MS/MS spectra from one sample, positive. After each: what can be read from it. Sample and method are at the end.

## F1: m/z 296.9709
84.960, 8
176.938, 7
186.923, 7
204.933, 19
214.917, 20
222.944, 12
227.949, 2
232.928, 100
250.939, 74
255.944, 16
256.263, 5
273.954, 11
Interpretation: Reads as inorganic or metal-containing ion. Observed at 360 s.

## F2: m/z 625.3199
98.953, 4
211.094, 63 C9H16NaO4+
227.129, 44 C12H19O4+
437.215, 100 C21H34NaO8+
438.220, 6
518.947, 5
570.711, 5
625.318, 67 precursor
Interpretation: Ion formula probably C30H50NaO12+. Observed at 361 s.

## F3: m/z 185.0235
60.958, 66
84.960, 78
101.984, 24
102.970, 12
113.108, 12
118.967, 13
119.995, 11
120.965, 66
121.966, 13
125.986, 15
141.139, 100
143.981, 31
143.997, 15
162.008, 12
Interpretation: Reads as inorganic or metal-containing ion. Observed at 363 s.

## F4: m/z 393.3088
84.896, 5
111.946, 5
126.052, 98 C4H9NNaO2+
149.023, 6
268.264, 13 C17H34NO+
290.245, 67 C17H33NNaO+
335.303, 100 C19H40N2NaO+ (loss of C2H2O2)
393.307, 51 precursor
Interpretation: Likely Myristamidopropyl betaine, CCCCCCCCCCCCCC(=O)NCCC[N+](C)(C)CC(=O)[O-] or a close isomer (C21H42N2O3, [M+Na]+). Likely class: Carboxylic acids and derivatives. Observed at 364 s.
Ranked candidates for C21H42N2O3 [M+Na]+: Myristamidopropyl betaine, CCCCCCCCCCCCCC(=O)NCCC[N+](C)(C)CC(=O)[O-] (74%) | other (26%)

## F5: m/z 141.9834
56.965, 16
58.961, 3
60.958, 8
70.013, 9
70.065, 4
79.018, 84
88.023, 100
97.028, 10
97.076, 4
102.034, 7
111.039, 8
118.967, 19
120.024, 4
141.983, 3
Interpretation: Reads as inorganic or metal-containing ion. A better scan would help confirm this. Observed at 364 s.

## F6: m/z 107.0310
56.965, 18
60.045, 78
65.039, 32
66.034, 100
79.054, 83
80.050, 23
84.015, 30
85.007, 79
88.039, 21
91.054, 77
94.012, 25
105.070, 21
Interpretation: No formula scored well. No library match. Observed at 365 s.

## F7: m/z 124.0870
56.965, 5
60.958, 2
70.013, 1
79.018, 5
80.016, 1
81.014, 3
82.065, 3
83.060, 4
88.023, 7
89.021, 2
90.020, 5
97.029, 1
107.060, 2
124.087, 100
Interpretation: Ion formula probably C6H10N3+. Observed at 365 s.

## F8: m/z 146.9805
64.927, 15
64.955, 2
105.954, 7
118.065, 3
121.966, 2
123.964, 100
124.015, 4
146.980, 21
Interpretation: Reads as inorganic or metal-containing ion. Observed at 366 s.

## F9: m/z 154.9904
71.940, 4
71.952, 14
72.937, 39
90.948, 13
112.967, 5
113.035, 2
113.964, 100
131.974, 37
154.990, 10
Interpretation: Reads as inorganic or metal-containing ion. Observed at 367 s.

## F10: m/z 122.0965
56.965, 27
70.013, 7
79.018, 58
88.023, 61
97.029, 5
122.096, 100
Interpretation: Ion formula probably C8H12N+. This spectrum alone may not be enough to confirm it. Some main peaks are unassigned, so the spectrum may be mixed. Observed at 367 s.

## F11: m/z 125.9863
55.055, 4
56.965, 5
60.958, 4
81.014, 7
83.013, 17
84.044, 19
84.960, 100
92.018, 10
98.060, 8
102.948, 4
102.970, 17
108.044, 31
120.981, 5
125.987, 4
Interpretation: Reads as calcium adduct ion (CaC3H4NO2+). Observed at 368 s.

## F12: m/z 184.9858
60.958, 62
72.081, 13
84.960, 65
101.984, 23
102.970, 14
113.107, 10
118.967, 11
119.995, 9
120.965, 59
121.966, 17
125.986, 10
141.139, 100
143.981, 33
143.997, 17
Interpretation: Reads as inorganic or metal-containing ion. Observed at 368 s.

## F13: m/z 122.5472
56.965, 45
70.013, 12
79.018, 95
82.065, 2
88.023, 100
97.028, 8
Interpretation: No formula scored well. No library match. Observed at 369 s.

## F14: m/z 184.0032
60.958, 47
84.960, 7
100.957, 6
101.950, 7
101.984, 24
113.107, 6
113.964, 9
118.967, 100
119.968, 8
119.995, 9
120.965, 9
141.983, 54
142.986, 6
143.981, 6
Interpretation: Reads as inorganic or metal-containing ion. Observed at 369 s.

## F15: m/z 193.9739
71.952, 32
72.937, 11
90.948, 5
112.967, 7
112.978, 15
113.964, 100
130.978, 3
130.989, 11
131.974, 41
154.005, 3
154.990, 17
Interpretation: Reads as inorganic or metal-containing ion. Observed at 372 s.

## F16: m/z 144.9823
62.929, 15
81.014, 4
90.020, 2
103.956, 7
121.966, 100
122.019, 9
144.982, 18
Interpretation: Reads as inorganic or metal-containing ion. Observed at 376 s.

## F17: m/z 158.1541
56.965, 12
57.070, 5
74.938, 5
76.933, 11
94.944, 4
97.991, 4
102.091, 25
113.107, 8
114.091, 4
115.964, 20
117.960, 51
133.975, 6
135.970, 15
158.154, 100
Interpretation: Ion formula probably C9H20NO+. This spectrum alone may not be enough to confirm it. Observed at 377 s.

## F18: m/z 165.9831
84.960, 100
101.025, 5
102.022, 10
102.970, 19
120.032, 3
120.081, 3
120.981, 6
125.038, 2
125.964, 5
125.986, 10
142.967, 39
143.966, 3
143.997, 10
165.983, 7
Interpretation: Reads as inorganic or metal-containing ion. Observed at 378 s.

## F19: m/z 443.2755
114.091, 18 C6H12NO+
136.075, 3
205.122, 2
213.022, 2
239.139, 14 C12H19N2O3+
242.139, 4
250.940, 2
271.166, 3
325.211, 4
341.207, 30 C17H29N2O5+
411.249, 100 C21H35N2O6+ (loss of CH4O)
412.252, 4
425.262, 5
443.275, 5 precursor
Interpretation: Ion formula probably C22H39N2O7+. Observed at 379 s.

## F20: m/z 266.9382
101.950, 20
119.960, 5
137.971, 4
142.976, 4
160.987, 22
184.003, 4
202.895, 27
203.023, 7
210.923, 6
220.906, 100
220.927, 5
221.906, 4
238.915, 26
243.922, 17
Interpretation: Reads as inorganic or metal-containing ion. Observed at 380 s.

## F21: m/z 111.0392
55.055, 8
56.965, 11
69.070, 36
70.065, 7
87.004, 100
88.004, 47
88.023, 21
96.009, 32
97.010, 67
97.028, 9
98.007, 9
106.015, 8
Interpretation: No formula scored well. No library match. Observed at 380 s.

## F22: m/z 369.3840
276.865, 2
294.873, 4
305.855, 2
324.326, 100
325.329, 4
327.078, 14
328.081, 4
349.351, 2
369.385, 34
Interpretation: Mass differences fit C2H7N to 324.326. Candidate ion formulas, none certain: C23H49N2O+ (37% of fragment height). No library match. Observed at 381 s.

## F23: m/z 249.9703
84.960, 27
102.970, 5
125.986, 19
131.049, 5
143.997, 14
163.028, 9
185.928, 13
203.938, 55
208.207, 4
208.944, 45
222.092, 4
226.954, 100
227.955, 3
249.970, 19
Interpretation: Reads as inorganic or metal-containing ion. Observed at 381 s.

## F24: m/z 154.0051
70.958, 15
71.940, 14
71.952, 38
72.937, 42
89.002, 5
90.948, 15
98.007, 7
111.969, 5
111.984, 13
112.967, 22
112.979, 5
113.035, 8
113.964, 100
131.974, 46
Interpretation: Reads as inorganic or metal-containing ion. Observed at 382 s.

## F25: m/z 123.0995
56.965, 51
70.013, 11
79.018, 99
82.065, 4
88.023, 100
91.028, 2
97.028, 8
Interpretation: No formula scored well. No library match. Observed at 385 s.

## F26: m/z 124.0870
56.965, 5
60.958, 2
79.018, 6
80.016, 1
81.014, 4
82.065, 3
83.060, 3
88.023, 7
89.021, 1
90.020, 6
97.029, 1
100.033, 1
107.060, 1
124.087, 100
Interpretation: Mass differences fit NH3 to 107.060. No formula scored well. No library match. Observed at 385 s.

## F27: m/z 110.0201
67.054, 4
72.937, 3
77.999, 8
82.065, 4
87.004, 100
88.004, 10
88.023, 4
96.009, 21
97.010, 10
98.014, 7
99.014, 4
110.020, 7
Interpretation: Reads as magnesium adduct ion (MgC2H4N3O+). A better scan would help confirm this. Observed at 385 s.

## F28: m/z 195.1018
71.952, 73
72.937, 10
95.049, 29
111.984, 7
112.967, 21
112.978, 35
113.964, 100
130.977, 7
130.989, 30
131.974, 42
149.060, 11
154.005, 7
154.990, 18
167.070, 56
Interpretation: The ion is C11H15O3+. Some main peaks are unassigned, so the spectrum may be mixed. Observed at 386 s.

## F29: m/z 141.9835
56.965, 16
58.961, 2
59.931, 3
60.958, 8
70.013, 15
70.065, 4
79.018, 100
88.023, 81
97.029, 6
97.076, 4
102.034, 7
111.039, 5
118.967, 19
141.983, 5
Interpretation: Reads as inorganic or metal-containing ion. A better scan would help confirm this. Observed at 387 s.

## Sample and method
MS platform: Q Exactive
Run type: blank
Method: LC-MS/MS, Q Exactive, DDA
Project: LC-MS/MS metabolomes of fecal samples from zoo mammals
Tags: Feces
